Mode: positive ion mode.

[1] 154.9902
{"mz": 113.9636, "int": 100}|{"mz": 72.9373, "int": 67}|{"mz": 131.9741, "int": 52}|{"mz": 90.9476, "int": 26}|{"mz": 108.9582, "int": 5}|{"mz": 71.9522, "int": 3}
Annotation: Likely inorganic or metal-containing ion. Confidence 0.80. RT = 1.7 min

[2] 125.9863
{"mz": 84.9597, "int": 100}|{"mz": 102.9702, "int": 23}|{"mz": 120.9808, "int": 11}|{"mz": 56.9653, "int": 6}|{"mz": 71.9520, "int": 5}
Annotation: Likely calcium adduct ion: CaC3H4NO2+. Confidence 0.65. RT = 1.9 min

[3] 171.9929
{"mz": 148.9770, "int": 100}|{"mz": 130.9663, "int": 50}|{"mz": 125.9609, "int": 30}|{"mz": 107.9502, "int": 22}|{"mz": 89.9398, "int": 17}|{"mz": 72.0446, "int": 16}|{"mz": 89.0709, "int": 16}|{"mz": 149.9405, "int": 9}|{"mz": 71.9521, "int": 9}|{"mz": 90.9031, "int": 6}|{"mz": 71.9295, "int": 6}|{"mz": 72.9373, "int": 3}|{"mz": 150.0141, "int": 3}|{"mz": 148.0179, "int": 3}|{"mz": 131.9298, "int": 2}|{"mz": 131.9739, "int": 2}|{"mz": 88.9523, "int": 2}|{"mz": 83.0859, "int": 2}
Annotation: Likely inorganic or metal-containing ion. Confidence 0.80. RT = 2.0 min

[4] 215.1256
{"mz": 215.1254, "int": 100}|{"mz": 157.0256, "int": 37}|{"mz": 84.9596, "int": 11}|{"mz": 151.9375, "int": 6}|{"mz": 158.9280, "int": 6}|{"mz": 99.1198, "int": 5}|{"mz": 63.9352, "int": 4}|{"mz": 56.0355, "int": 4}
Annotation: Likely inorganic or metal-containing ion. This scan alone may not settle the call. Confidence 0.78. RT = 2.0 min

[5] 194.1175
{"mz": 194.1174, "int": 100} <precursor>|{"mz": 135.0439, "int": 63} <C8H7O2+ (C3H9N lost)>|{"mz": 58.0655, "int": 18} <C3H8N+>|{"mz": 71.9521, "int": 10}|{"mz": 130.9888, "int": 4}|{"mz": 107.0491, "int": 4} <C7H7O+ (C4H9NO lost)>|{"mz": 111.9680, "int": 3}|{"mz": 136.0473, "int": 3}|{"mz": 112.9781, "int": 2}|{"mz": 138.0661, "int": 2}
Annotation: C11H16NO2+; most likely C11H16NO2 as [M]+. No structure assigned. Confidence 0.81. RT = 2.1 min.
Candidates for C11H16NO2 [M]+, with the chance of each: (4-carboxyphenyl)methyl-trimethylazanium, C[N+](C)(C)Cc1ccc(C(=O)O)cc1: 48% | (3-carboxyphenyl)methyl-trimethylazanium, C[N+](C)(C)Cc1cccc(C(=O)O)c1: 3% | something else: 49%

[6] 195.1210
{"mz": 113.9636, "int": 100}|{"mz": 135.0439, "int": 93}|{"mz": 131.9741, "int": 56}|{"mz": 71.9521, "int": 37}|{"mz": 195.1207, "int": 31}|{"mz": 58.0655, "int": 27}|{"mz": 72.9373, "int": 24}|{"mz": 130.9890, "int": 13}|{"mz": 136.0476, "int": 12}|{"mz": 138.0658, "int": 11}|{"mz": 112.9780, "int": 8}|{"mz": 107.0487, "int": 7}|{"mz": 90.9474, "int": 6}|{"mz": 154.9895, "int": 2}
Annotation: Ion formula C11H16NO2+; adduct and structure open. What was isolated is the M+1 isotope of that ion. RT = 2.1 min

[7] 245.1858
{"mz": 86.0964, "int": 100} <C5H12N+>|{"mz": 199.0282, "int": 15}|{"mz": 69.0699, "int": 5} <C5H9+>|{"mz": 245.1849, "int": 4} <precursor>|{"mz": 132.1003, "int": 4}|{"mz": 56.0000, "int": 3}|{"mz": 54.9753, "int": 3}
Annotation: [M+H]+ of C12H24N2O3; a weak lead is H-Leu-Ile-OH, CCC(C)C(NC(=O)C(N)CC(C)C)C(=O)O or something close to it. Class: Carboxylic acids and derivatives. Confidence 0.52. RT = 2.1 min.
Candidates for C12H24N2O3 [M+H]+, with the chance of each: Isoleucylisoleucine, CCC(C)C(N)C(=O)NC(C(=O)O)C(C)CC: 6% | Leucylleucine, CC(C)CC(N)C(=O)NC(CC(C)C)C(=O)O: 5% | H-Leu-Ile-OH, CCC(C)C(NC(=O)C(N)CC(C)C)C(=O)O: 5% | H-Ile-Leu-OH, CCC(C)C(N)C(=O)NC(CC(C)C)C(=O)O: 4% | something else: 80%

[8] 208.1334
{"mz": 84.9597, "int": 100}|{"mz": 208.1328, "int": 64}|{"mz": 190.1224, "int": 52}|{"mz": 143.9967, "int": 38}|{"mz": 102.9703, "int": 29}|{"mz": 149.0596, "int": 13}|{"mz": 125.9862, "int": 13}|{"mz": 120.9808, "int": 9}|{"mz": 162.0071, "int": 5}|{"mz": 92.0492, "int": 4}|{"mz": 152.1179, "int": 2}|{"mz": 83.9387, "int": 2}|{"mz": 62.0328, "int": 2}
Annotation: Ion formula C12H18NO2+; adduct and structure open. This scan alone may not settle the call. Some main peaks are unassigned, so the spectrum may be mixed. RT = 2.2 min

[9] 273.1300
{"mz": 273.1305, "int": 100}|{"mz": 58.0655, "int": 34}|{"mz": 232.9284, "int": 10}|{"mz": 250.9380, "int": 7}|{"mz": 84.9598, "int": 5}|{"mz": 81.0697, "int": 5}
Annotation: Likely inorganic or metal-containing ion. This scan alone may not settle the call. Confidence 0.77. RT = 2.3 min

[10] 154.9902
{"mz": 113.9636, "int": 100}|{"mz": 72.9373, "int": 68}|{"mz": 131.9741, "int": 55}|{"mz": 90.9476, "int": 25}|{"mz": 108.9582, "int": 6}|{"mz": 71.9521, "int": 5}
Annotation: Likely inorganic or metal-containing ion. Confidence 0.80. RT = 2.3 min

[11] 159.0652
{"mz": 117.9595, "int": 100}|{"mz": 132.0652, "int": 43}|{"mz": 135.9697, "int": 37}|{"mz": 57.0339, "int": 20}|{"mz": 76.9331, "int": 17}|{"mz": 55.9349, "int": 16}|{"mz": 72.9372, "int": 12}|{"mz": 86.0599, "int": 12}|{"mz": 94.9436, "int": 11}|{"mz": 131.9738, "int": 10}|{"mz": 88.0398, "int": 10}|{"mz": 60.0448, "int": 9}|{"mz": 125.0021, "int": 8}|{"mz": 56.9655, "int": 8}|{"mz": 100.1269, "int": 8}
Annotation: Best ion formula, uncertain: C7H11O4+. This scan alone may not settle the call. Some main peaks are unassigned, so the spectrum may be mixed. RT = 2.3 min

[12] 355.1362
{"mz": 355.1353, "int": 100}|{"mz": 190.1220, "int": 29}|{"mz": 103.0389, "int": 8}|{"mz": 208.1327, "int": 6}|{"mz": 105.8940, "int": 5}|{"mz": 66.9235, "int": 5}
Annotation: Small ions: 103.0389 C4H7O3+. RT = 2.3 min

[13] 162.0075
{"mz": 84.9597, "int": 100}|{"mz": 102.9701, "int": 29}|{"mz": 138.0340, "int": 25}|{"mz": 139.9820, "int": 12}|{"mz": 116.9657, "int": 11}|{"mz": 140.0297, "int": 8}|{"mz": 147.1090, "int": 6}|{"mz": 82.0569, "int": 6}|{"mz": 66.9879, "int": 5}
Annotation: Likely inorganic or metal-containing ion. Confidence 0.80. RT = 2.3 min

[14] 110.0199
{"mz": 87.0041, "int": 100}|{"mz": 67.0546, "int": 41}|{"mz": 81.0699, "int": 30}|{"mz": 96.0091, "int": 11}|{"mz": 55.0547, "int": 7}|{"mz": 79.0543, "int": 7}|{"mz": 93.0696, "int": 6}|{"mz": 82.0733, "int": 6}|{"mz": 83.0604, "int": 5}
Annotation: Likely magnesium adduct ion: MgC2H4N3O+. This scan alone may not settle the call. Confidence 0.90. RT = 2.4 min

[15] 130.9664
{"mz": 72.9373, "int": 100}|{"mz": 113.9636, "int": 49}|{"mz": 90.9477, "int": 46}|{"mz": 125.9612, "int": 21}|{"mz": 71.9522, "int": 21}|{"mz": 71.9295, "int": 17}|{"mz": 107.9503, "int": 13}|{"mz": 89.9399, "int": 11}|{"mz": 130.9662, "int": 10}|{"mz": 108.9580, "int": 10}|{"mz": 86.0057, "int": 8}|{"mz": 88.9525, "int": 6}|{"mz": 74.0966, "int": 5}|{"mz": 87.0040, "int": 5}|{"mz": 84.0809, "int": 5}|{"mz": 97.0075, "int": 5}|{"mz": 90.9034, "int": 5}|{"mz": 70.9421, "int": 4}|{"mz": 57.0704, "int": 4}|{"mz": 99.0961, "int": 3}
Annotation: Likely inorganic or metal-containing ion. Confidence 0.80. RT = 2.4 min

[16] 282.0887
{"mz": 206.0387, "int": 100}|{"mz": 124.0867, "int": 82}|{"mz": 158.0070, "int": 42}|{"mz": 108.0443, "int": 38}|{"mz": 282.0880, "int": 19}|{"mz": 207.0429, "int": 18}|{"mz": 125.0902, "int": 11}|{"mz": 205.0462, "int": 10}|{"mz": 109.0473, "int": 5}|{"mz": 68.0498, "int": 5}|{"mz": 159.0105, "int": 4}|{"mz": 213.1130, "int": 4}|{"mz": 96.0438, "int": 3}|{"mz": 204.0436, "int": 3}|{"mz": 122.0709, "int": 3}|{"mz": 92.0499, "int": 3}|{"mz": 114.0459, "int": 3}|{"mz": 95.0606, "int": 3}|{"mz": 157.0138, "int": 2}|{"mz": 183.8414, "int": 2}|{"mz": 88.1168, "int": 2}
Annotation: Small ions: 124.0867 C6H10N3+, 108.0443 C6H6NO+, 68.0498 C4H6N+. RT = 2.4 min

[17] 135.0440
{"mz": 135.0439, "int": 100} <precursor>|{"mz": 107.0491, "int": 31} <C7H7O+ (CO lost)>|{"mz": 79.0543, "int": 14} <C6H7+ (C2O2 lost)>|{"mz": 107.0851, "int": 10}|{"mz": 91.0542, "int": 8} <C7H7+ (CO2 lost)>|{"mz": 56.9651, "int": 8}|{"mz": 111.0218, "int": 6}|{"mz": 87.1048, "int": 5}|{"mz": 76.0684, "int": 5}
Annotation: C8H7O2+; most likely C8H6O2 as [M+H]+. No structure assigned. This scan alone may not settle the call. Confidence 0.79. RT = 2.4 min.
Candidates for C8H6O2 [M+H]+, with the chance of each: Phthalaldehyde, O=Cc1ccccc1C=O: 29% | 4-oxatricyclo[4.2.1.03,7]nona-1(8),2,6-trien-5-ol, OC1OC2=CC3=CC2=C1C3: 3% | something else: 68%

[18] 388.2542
{"mz": 89.0597, "int": 100} <C4H9O2+>|{"mz": 133.0858, "int": 65} <C6H13O3+>|{"mz": 177.1122, "int": 17} <C8H17O4+>|{"mz": 371.2264, "int": 14} <C16H35O9+ (NH3 lost)>|{"mz": 87.0439, "int": 3}|{"mz": 107.0701, "int": 2}
Annotation: Likely Octaethylene glycol, OCCOCCOCCOCCOCCOCCOCCOCCO (C16H34O9, [M+NH4]+). Class: Organooxygen compounds. Confidence 0.90. RT = 2.5 min.
Candidates for C16H34O9 [M+NH4]+, with the chance of each: Octaethylene glycol, OCCOCCOCCOCCOCCOCCOCCOCCO: 90% | something else: 10%

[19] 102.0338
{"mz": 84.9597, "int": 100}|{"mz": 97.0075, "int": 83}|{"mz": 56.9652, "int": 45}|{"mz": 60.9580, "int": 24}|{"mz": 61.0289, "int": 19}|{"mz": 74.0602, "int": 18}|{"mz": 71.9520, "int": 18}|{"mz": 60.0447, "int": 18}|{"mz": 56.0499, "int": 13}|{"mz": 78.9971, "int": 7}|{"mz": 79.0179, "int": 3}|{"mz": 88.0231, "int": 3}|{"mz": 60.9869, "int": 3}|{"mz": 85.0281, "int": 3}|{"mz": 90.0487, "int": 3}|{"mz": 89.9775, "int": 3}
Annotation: Unknown. RT = 2.5 min

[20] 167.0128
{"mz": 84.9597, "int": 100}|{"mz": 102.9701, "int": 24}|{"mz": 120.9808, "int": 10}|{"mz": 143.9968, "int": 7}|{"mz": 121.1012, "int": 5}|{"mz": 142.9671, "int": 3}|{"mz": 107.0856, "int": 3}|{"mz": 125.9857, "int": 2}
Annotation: Likely inorganic or metal-containing ion. Confidence 0.80. RT = 2.6 min

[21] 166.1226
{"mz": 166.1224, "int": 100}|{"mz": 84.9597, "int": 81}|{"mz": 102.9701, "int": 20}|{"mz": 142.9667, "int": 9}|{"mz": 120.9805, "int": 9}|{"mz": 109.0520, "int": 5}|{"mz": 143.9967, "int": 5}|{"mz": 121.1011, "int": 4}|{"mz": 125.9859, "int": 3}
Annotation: Best ion formula, uncertain: C10H16NO+. Some main peaks are unassigned, so the spectrum may be mixed. RT = 2.6 min

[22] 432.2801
{"mz": 89.0597, "int": 100} <C4H9O2+>|{"mz": 133.0857, "int": 61} <C6H13O3+>|{"mz": 177.1118, "int": 13} <C8H17O4+>|{"mz": 415.2532, "int": 9} <C18H39O10+ (NH3 lost)>|{"mz": 87.0442, "int": 5} <C4H7O2+>|{"mz": 131.0701, "int": 3}|{"mz": 134.0892, "int": 2}|{"mz": 107.0704, "int": 2}|{"mz": 221.1389, "int": 2}
Annotation: Likely Nonaethylene glycol, OCCOCCOCCOCCOCCOCCOCCOCCOCCO (C18H38O10, [M+NH4]+). Class: Organooxygen compounds. Confidence 0.88. RT = 2.6 min.
Candidates for C18H38O10 [M+NH4]+, with the chance of each: Nonaethylene glycol, OCCOCCOCCOCCOCCOCCOCCOCCOCCO: 88% | something else: 12%

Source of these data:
Source: Homo sapiens
Acquired on: Q Exactive
Study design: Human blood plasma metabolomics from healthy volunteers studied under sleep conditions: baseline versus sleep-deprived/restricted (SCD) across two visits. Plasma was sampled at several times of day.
Sampling clock time: 23:15
Extract: methanol-water (4:1)
Clinical group: sleep deprivation
Method: C18 positive mode Q Exactive
Material: blood plasma
Time: Visit1
Dataset: ONR Primary - Human-Plasma
Keywords: GNPS, metabolomics, sleep, humans
